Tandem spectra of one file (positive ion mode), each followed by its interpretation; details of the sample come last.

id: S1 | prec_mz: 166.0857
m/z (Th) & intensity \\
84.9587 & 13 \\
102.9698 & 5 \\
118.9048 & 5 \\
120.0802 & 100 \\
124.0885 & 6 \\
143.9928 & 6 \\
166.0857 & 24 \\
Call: Likely formula C9H11NO2 ([M+H]+, ion C9H12NO2+). A better scan would help confirm this. Estimated probability 0.88. Observed at 0.7 min.
Ranked candidates for C9H11NO2 [M+H]+: Phenylalanine, NC(Cc1ccccc1)C(=O)O (0.25) | not listed (0.75)
Peak assignments: 166.0857 C9H12NO2+ precursor | 120.0802 C8H10N+ (loss of CH2O2)

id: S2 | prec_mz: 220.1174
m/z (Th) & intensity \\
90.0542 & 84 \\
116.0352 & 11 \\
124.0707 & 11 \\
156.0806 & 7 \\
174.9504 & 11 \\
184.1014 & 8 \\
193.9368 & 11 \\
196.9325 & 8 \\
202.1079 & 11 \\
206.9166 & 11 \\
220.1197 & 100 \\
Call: Formula candidates: C9H18NO5+ 0.84. Top candidate: [M+H]+ of C9H17NO5. Under C9H18NO5+: main product ions: 202.1079 C9H16NO4+, 90.0542 C3H8NO2+. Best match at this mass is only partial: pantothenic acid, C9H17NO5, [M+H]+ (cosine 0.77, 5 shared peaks). Observed at 1.0 min.

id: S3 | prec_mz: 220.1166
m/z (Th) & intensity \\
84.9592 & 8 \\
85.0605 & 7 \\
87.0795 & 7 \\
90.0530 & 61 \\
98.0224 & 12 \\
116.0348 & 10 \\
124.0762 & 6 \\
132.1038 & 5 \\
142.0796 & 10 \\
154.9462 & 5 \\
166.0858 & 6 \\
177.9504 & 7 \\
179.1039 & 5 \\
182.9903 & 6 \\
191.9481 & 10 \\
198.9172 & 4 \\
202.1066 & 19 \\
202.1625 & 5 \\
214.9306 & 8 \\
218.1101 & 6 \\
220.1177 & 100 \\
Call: Best ion formula, uncertain: C9H18NO5+. Observed at 1.0 min.

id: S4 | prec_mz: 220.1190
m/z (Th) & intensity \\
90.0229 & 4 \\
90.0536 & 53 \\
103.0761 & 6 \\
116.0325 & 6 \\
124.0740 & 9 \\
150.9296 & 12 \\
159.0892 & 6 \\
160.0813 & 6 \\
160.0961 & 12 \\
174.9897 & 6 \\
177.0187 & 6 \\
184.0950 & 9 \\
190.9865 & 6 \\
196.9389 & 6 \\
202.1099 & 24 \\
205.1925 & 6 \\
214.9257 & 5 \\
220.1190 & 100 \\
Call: The ion is C9H18NO5+. A better scan would help confirm this. Observed at 1.0 min.

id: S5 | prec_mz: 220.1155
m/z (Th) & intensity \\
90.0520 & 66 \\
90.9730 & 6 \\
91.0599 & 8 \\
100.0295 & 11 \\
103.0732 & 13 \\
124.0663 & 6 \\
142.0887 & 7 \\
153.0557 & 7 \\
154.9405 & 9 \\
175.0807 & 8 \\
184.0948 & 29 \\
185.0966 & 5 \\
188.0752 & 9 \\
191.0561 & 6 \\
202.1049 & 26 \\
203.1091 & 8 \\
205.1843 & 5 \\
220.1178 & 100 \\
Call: Precursor loses H2O to 202.1049, 2 H2O to 184.0948. No formula scored well. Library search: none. Observed at 1.1 min.

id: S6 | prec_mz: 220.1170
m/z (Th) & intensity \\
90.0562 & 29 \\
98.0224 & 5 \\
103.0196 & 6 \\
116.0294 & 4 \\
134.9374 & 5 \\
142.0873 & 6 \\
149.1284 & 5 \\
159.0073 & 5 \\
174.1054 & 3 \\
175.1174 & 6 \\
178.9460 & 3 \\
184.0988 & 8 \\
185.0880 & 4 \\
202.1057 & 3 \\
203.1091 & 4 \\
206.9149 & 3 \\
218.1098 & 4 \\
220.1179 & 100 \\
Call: The ion is C9H18NO5+. A better scan would help confirm this. Observed at 1.1 min.

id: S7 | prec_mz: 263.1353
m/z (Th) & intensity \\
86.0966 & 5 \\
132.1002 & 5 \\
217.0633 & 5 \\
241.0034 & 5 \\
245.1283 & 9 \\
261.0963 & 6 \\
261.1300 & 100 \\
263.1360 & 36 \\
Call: Best ion formula, uncertain: C12H20N2NaO3+. Another ion of the same compound would help confirm this. Observed at 1.9 min.

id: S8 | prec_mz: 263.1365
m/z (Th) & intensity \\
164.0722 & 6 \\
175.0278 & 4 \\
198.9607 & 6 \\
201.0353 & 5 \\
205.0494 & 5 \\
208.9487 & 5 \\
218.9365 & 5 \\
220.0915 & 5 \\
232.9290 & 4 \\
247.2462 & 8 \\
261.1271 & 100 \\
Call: Best ion formula, uncertain: C12H20N2NaO3+. Another ion of the same compound would help confirm this. Observed at 1.9 min.

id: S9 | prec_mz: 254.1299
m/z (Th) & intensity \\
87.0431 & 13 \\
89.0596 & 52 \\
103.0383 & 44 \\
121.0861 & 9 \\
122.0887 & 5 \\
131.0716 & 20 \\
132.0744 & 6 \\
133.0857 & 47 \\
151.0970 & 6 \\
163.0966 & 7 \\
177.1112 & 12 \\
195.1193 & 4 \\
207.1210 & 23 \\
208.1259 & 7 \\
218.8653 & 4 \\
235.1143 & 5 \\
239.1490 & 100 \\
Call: No formula scored well. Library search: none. Observed at 1.9 min.

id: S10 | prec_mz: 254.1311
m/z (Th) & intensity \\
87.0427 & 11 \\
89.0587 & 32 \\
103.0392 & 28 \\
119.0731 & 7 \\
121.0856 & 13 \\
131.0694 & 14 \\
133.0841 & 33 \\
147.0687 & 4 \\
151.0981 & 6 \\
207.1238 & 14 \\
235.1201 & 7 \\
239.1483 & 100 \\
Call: No formula scored well. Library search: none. Observed at 1.9 min.

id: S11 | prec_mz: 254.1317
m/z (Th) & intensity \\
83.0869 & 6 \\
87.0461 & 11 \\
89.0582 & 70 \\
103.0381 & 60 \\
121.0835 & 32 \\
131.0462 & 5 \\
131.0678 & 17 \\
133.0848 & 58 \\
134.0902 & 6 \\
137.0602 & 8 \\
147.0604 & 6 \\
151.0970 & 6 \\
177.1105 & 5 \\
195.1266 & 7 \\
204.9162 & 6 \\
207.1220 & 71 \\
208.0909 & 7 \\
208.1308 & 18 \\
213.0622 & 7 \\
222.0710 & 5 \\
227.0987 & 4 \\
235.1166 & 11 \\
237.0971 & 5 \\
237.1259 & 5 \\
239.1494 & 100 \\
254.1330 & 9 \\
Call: Likely magnesium adduct ion: MgC8H21N3O3Na+. Estimated probability 0.52. Observed at 1.9 min.

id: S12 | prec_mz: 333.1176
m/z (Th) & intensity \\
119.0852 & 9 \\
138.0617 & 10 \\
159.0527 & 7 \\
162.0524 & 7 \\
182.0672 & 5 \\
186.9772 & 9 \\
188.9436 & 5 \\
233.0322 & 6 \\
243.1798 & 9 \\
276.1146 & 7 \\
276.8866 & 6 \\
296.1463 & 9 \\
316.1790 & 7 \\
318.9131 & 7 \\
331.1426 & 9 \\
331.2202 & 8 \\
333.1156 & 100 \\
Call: Best ion formula, uncertain: C12H22NaO9+. A better scan would help confirm this. Observed at 2.2 min.

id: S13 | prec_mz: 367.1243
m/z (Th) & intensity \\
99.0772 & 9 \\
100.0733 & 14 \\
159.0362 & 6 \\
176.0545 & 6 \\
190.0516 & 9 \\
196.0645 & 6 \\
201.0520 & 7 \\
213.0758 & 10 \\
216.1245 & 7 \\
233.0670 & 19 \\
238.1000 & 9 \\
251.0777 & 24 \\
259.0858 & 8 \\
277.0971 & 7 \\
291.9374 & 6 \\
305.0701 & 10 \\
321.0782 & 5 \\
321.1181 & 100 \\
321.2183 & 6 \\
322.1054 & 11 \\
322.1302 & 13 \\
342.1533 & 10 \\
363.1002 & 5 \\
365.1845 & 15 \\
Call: Likely formula C18H17F3N2O3 ([M+H]+, ion C18H18F3N2O3+). A better scan would help confirm this. Estimated probability 0.75. Observed at 2.2 min.
Ranked candidates for C18H17F3N2O3 [M+H]+: Ridogrel, O=C(O)CCCCON=C(c1cccnc1)c1cccc(C(F)(F)F)c1 (0.25) | not listed (0.75)
Peak assignments: 322.1054 C17H15F3NO2+ (loss of CH3NO) | 321.1181 C17H17F2NO3+• | 277.0971 C14H14FN2O3+ (loss of C4H4F2) | 259.0858 C14H12FN2O2+ | 251.0777 C13H10F3N2+ | 213.0758 C11H10F3N+• | 201.0520 C10H8F3O+ | 159.0362 C6H5F2N2O+

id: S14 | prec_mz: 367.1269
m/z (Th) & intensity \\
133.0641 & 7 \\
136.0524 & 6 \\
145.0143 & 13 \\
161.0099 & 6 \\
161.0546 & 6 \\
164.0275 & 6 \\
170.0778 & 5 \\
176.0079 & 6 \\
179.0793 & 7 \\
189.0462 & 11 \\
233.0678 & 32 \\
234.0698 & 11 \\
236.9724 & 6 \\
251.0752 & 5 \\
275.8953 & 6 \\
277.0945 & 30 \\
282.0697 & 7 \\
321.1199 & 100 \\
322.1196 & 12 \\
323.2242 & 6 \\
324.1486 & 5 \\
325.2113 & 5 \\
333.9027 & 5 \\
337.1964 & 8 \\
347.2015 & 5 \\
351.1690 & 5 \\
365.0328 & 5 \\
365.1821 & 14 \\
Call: Best ion formula, uncertain: C20H19N2O5+. A better scan would help confirm this. Observed at 2.2 min.

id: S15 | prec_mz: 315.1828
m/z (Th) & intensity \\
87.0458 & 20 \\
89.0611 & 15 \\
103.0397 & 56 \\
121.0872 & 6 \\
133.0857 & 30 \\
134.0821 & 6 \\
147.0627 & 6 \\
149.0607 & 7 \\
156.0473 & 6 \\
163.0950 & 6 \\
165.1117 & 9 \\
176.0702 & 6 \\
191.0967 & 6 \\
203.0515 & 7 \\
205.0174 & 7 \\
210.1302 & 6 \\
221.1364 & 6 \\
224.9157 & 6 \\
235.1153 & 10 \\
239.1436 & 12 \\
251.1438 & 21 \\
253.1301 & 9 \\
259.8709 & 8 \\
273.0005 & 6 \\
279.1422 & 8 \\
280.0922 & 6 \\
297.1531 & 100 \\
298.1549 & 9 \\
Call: Likely magnesium adduct ion: MgC15H31O3S+. Estimated probability 0.50. Observed at 2.2 min.

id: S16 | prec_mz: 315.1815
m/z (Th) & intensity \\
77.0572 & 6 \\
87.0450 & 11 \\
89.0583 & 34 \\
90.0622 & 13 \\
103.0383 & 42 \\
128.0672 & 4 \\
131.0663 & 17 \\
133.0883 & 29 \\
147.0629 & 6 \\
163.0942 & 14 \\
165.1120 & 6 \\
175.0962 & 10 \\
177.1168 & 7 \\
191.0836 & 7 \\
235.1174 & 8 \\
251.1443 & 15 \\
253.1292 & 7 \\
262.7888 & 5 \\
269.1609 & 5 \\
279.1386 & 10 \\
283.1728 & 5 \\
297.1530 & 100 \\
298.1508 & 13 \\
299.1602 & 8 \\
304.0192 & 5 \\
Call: Likely magnesium adduct ion: MgC15H31O3S+. Estimated probability 0.50. Observed at 2.2 min.

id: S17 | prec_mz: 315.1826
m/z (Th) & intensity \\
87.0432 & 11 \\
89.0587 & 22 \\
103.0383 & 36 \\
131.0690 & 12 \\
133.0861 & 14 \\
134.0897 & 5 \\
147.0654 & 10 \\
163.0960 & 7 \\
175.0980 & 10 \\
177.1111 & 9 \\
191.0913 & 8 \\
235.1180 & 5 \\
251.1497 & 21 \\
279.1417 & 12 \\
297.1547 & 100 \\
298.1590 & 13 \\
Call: Likely magnesium adduct ion: MgC15H31O3S+. Estimated probability 0.50. Observed at 2.2 min.

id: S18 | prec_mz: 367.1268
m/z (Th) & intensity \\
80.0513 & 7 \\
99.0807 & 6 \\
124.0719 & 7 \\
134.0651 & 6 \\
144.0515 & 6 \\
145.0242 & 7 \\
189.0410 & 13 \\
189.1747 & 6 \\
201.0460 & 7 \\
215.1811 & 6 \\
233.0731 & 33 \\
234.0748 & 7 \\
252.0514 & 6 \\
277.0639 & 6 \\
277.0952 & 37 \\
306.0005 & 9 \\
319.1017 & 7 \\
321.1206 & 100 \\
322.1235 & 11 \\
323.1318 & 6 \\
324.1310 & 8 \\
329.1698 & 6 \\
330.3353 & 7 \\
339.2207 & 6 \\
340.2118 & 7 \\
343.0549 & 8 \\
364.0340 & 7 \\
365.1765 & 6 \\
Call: Best ion formula, uncertain: C20H19N2O5+. A better scan would help confirm this. Observed at 2.2 min.

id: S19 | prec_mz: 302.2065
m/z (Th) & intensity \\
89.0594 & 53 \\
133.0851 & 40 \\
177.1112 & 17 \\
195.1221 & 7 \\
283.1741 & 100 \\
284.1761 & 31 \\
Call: Likely magnesium adduct ion: MgC16H31O2Na+. Estimated probability 0.53. Observed at 2.2 min.

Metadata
Sample origin: Homo sapiens
Acquired on: maXis impact HD
Study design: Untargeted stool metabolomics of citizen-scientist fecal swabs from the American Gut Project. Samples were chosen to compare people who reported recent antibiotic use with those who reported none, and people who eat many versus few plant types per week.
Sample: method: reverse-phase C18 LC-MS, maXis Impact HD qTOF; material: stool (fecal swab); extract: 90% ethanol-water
Data set: American Gut Phase 1 - Metabolomics
Tags: human, stool, fecal, metabolome
